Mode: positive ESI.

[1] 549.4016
strong (>30%): 164.1073 [C10H14NO+] 346.2383 [C21H32NO3+] 374.2334 [C22H32NO4+]
medium (5-30%): 81.0701 [C6H9+] 93.0700 [C7H9+] 95.0856 [C7H11+] 107.0856 [C8H11+] 109.1015 [C8H13+] 121.0647 [C8H9O+] 121.1015 [C9H13+] 131.0856 [C10H11+] 133.1012 [C10H13+] 137.0010 149.0965 [C10H13O+]
-> Tentative composition C30H53N4O5+. (p = 0.56). Observed at 10.3 min.

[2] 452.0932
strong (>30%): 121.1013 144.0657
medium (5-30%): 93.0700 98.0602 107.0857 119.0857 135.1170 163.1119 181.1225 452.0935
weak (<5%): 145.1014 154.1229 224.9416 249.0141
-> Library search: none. Candidate ion formulas, none certain: C14H24NNaO12P+ (95% of fragment height); C18H18N3O11+ (92% of fragment height). Small ions: 163.1119 C11H15O+, 144.0657 C6H10NO3+, 135.1170 C10H15+, 121.1013 C9H13+, 119.0857 C9H11+, 107.0857 C8H11+, 98.0602 C5H8NO+, 93.0700 C7H9+. Observed at 8.4 min.

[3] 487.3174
strong (>30%): 164.1072 [C10H14NO+] 346.2382 [C21H32NO3+] 374.2331 [C22H32NO4+]
medium (5-30%): 121.0650 [C8H9O+] 190.0862 [C11H12NO2+] 200.1651 [C11H22NO2+]
weak (<5%): 81.0702 93.0702 95.0856 107.0857 [C8H11+] 109.1013 127.1118 [C8H15O+] 182.1540 [C11H20NO+] 469.0156
-> Tentative composition C28H43N2O5+. (p = 0.61). Observed at 10.2 min.

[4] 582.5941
strong (>30%): 281.2956 [C18H37N2+] 282.2795 [C18H36NO+]
medium (5-30%): 299.3063 [C18H39N2O+] 537.5362 [C34H69N2O2+ (C2H7N lost)]
-> Ion C36H76N3O2+, likely [M+NH4]+ of C36H72N2O2; structure open. (p = 0.76). Observed at 11.3 min.
Chance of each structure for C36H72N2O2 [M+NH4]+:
  N-[2-(hexadecanoylamino)ethyl]octadecanamide, CCCCCCCCCCCCCCCCCC(=O)NCCNC(=O)CCCCCCCCCCCCCCC, p=62%
  none of these, p=38%

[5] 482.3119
strong (>30%): 89.0599 139.1119 [C9H15O+] 157.1226 [C9H17O2+] 177.1124 359.2222
medium (5-30%): 85.0649 [C5H9O+] 87.0442 [C4H7O2+] 99.0806 [C6H11O+] 133.0862 195.1229 [C8H19O5+] 239.1435 [C17H19O+] 241.1798 [C14H25O3+] 281.1902 299.2008
-> Ion C26H44NO7+, likely [M+NH4]+ of C26H40O7; structure open. (p = 0.99). Observed at 8.5 min.

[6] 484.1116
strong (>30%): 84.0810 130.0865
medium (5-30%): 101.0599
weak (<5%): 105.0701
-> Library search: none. Candidate ion formulas, none certain: C20H23ClN3O9+ (94% of fragment height). Small ions: 130.0865 C6H12NO2+, 101.0599 C5H9O2+, 84.0810 C5H10N+. Often a marker: 84.0810 (lysine or pipecolate immonium); isomers are possible. Observed at 8.8 min.

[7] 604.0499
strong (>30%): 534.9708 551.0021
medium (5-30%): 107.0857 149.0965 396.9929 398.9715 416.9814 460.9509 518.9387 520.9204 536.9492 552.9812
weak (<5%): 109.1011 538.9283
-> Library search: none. Formula: undetermined. Small ions: 149.0965 C10H13O+, 107.0857 C8H11+. Observed at 10.1 min.

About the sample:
Source given for the study: environmental samples
Mass spectrometer: Q Exactive
Study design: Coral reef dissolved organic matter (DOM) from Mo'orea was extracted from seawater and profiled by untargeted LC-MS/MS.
Material: seawater DOM (PPL extract)
Method: Q Exactive LC-MS/MS, PPL extract
Setting: coral reef, Mo'orea
Title: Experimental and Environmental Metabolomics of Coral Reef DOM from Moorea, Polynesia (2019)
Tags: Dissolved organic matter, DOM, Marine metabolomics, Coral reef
